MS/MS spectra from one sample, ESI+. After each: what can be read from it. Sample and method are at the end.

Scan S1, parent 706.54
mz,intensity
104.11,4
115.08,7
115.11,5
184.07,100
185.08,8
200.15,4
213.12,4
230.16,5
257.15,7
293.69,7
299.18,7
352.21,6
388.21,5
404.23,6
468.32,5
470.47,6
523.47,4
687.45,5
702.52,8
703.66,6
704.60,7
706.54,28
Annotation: Likely the lipid PC 30:0 (C38H76NO8P, [M+H]+). RT = 2796 s

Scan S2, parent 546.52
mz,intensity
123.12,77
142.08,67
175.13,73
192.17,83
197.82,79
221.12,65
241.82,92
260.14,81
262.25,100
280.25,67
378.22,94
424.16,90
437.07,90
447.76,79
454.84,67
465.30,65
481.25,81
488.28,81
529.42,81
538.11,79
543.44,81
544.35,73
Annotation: Best ion formula, uncertain: C36H68NO2+. This ion alone may not settle the call. RT = 2464 s

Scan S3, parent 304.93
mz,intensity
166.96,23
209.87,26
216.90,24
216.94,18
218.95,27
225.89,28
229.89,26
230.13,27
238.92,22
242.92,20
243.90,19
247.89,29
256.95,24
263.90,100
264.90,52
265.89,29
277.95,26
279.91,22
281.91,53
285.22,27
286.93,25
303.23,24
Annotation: Reads as inorganic or metal-containing ion. RT = 2994 s

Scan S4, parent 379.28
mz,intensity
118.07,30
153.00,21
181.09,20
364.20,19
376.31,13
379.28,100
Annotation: Best ion formula, uncertain: C21H40NaO4+. This ion alone may not settle the call. RT = 2565 s

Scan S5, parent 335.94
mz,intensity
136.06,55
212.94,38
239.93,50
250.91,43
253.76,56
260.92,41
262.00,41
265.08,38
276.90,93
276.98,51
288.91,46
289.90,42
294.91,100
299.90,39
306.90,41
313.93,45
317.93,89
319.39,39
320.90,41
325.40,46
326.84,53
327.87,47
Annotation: Reads as inorganic or metal-containing ion. RT = 2914 s

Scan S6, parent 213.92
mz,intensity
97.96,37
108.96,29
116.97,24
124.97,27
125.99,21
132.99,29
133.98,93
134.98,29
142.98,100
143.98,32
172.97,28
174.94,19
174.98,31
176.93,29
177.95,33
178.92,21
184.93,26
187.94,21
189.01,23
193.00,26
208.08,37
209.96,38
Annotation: Reads as inorganic or metal-containing ion. RT = 2996 s

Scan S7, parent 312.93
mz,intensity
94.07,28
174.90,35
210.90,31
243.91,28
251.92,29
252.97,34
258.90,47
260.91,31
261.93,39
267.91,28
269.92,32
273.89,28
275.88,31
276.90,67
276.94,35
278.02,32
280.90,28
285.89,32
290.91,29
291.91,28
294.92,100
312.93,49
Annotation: Reads as inorganic or metal-containing ion. RT = 2981 s

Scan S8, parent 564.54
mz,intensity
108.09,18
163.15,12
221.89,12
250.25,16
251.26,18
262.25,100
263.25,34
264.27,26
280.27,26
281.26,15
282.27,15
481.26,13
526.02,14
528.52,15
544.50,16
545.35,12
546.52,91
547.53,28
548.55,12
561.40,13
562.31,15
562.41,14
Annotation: C36H70NO3+; most likely C36H69NO3 as [M+H]+. No structure assigned. RT = 2465 s

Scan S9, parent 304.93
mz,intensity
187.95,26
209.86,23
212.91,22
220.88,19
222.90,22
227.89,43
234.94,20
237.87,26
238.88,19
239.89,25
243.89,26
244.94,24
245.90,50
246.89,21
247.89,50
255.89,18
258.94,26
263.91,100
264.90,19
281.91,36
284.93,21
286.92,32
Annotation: Reads as inorganic or metal-containing ion. RT = 3000 s

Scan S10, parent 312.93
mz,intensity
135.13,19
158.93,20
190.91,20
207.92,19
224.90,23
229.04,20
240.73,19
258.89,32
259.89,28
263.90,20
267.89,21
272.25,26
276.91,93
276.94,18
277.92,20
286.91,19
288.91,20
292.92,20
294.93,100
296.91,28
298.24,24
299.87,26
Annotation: Reads as inorganic or metal-containing ion. RT = 2905 s

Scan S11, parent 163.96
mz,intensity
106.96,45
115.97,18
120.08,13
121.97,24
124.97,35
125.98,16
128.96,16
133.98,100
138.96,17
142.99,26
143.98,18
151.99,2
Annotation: Reads as inorganic or metal-containing ion. RT = 2969 s

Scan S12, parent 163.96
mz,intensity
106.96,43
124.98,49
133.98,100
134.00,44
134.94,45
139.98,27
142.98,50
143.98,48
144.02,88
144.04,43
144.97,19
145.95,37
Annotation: Reads as inorganic or metal-containing ion. RT = 2998 s

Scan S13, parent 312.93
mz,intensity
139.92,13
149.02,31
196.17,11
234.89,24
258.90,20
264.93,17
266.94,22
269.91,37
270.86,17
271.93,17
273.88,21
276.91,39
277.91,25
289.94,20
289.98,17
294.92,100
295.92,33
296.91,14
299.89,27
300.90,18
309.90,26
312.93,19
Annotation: Reads as inorganic or metal-containing ion. RT = 2983 s

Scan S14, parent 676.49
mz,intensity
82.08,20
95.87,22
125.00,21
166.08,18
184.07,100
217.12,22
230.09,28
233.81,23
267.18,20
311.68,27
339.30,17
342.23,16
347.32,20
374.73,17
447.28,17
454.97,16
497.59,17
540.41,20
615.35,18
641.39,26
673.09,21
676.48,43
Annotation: Likely the lipid PC 28:1 (C36H70NO8P, [M+H]+). RT = 2516 s

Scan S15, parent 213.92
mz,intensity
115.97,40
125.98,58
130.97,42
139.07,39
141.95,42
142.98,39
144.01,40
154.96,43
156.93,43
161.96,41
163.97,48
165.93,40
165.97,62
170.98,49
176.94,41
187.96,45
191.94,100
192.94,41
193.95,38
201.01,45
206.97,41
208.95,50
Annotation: Reads as inorganic or metal-containing ion. RT = 2912 s

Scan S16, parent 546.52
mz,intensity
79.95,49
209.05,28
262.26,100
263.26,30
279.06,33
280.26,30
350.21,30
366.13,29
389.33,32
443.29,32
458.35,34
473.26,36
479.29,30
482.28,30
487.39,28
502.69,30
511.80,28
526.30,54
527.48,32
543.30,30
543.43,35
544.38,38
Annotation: Best ion formula, uncertain: C36H68NO2+. This ion alone may not settle the call. RT = 2462 s

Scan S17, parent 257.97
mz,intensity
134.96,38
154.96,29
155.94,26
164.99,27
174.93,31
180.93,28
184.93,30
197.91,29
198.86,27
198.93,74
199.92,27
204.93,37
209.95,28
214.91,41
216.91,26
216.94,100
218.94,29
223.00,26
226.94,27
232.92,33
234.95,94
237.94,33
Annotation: Reads as inorganic or metal-containing ion. RT = 2955 s

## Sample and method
Organism or sample type: Mus musculus
Instrument: maXis
Sample: material: brain
Title: Autism MIA mouse model 20140808
